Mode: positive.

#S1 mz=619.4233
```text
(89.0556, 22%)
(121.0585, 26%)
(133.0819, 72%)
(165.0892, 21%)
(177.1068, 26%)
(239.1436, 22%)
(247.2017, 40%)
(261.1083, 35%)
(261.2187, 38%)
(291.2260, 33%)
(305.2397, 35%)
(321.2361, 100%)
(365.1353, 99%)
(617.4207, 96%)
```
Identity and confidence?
Unassigned. It comes off at 7.3 min.

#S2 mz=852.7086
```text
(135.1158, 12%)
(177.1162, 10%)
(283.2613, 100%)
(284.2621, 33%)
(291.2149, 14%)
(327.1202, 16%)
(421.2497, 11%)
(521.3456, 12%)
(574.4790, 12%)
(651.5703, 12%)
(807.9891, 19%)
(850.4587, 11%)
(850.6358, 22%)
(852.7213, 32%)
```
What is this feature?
Small ions: 135.1158 C10H15+. It comes off at 9.5 min.

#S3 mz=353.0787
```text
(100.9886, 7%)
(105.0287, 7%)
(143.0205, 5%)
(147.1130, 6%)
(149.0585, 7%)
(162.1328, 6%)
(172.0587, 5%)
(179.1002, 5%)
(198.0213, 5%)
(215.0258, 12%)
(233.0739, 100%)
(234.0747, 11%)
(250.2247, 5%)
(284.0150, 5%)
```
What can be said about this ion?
Candidate ion formulas, none certain: C15H17N2O6S+ (67% of fragment height). Top candidate: [M+H]+ of C15H16N2O6S. Under C15H17N2O6S+: fragments: 233.0739 C12H13N2OS+, 215.0258 C11H7N2OS+, 198.0213 C8H8NO3S+, 149.0585 C9H9O2+, 105.0287 C2H5N2O3+. It comes off at 6.5 min.

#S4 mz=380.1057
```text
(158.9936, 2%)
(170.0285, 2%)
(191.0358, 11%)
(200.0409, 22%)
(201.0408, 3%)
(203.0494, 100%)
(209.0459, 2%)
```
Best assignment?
Not annotated. It comes off at 0.3 min.

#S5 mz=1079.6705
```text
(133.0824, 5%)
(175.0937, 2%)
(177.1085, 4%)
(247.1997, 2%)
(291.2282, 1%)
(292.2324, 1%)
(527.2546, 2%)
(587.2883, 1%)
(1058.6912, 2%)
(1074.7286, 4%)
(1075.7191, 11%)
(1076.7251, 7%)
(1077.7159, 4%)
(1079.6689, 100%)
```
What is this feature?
No confident match or formula. It comes off at 7.1 min.

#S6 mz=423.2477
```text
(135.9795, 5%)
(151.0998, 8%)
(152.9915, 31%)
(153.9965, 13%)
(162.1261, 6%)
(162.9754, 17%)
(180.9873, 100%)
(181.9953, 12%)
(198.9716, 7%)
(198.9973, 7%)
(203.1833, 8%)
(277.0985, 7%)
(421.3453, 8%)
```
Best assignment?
Ion formula probably C20H40O7P+. A better scan would help confirm this. Much of the strong signal is not assigned to this ion. It comes off at 11.4 min.

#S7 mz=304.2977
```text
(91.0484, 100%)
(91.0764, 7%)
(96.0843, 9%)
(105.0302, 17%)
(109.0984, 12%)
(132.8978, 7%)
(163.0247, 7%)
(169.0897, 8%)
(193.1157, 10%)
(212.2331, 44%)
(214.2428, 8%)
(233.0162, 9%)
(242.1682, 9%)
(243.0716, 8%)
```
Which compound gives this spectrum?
Composition C21H38N+; not identified further. A better scan would help confirm this. Much of the strong signal is not assigned to this ion. It comes off at 6.7 min.

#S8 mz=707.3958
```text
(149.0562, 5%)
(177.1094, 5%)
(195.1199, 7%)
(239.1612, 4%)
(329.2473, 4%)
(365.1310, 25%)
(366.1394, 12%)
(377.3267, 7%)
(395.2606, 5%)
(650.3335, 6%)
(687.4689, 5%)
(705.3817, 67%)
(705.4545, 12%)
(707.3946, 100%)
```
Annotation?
Ion formula probably C36H60NaO12+. It comes off at 9.0 min.

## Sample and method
Organism: Homo sapiens
Mass spectrometer: maXis
Study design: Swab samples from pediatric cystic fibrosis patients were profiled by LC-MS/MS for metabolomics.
Clinical group: pediatric cystic fibrosis
Method: maXis LC-MS/MS
Data set: Pediatric CF samples
Accession: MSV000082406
